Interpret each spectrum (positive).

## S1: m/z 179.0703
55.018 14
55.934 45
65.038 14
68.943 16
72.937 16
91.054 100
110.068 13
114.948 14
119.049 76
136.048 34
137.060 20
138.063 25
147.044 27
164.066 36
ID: Ion formula probably C10H11O3+. This spectrum alone may not be enough to confirm it. Confidence 0.68. RT 79 s.
Annotated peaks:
m/z 55.018 C3H3O+ (loss of C7H8O2)
m/z 65.038 C5H5+ (loss of C5H6O3)
m/z 91.054 C7H7+ (loss of C3H4O3)
m/z 119.049 C8H7O+ (loss of C2H4O2)
m/z 137.060 C8H9O2+ (loss of C2H2O)
m/z 147.044 C9H7O2+ (loss of CH4O)

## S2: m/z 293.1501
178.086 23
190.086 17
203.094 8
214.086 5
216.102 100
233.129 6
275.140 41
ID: Reads as calcium adduct ion (CaC9H25N4O4+). Confidence 0.59. RT 96 s.

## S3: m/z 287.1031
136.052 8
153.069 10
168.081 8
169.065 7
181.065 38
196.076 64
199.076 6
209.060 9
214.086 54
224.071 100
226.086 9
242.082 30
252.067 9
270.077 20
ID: Ion formula probably C15H15N2O4+. Confidence 0.84. RT 105 s.
Annotated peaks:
m/z 153.069 C12H9+ (loss of C3H6N2O4)
m/z 168.081 C12H10N+ (loss of C3H5NO4)
m/z 169.065 C12H9O+ (loss of C3H6N2O3)
m/z 181.065 C13H9O+ (loss of C2H6N2O3)
m/z 196.076 C13H10NO+ (loss of C2H5NO3)
m/z 209.060 C14H9O2+ (loss of CH6N2O2)
m/z 214.086 C13H12NO2+ (loss of C2H3NO2)
m/z 226.086 C14H12NO2+ (loss of CH3NO2)

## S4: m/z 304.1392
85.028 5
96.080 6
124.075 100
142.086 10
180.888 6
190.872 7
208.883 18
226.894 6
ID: Ion C13H22NO7+, likely [M+H]+ of C13H21NO7; structure open. Confidence 0.75. RT 95 s.
Annotated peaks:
m/z 85.028 C4H5O2+
m/z 96.080 C6H10N+
m/z 124.075 C7H10NO+ (loss of C6H12O6)
m/z 142.086 C7H12NO2+ (loss of C6H10O5)

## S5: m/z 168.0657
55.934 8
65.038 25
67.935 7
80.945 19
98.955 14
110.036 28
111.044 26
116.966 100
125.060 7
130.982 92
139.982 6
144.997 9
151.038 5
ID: Ion formula probably C8H10NO3+. Much of the strong signal is not assigned to this ion. RT 103 s.

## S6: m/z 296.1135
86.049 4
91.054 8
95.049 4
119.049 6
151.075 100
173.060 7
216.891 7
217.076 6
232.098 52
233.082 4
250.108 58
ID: Ion formula C14H18NO6+; adduct and structure open. RT 84 s.

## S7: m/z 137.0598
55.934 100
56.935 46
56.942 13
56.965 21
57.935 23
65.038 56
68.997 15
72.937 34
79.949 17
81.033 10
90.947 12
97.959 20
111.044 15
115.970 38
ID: Ion C8H9O2+, likely [M+H]+ of C8H8O2; structure open. Much of the strong signal is not assigned to this ion. RT 104 s.

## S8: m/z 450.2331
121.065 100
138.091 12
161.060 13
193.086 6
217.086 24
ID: Ranked ion formulas (unconfirmed): C20H36NO10+ (score 0.88, explains 85%). If right, neutral C20H32O10, [M+NH4]+. Assuming C20H36NO10+: main product ions: 217.086 C13H13O3+, 193.086 C11H13O3+, 161.060 C10H9O2+, 121.065 C8H9O+. RT 76 s.

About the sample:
Source: Piper
Acquired on: Orbitrap ID-X
Preparation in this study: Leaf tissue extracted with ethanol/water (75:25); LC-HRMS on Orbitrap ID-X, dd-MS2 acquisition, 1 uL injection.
Material: leaf
Extract: ethanol/water 75:25
Method: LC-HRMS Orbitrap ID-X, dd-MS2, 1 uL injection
Title: Piper Plants LC-HRMS Screening
Repository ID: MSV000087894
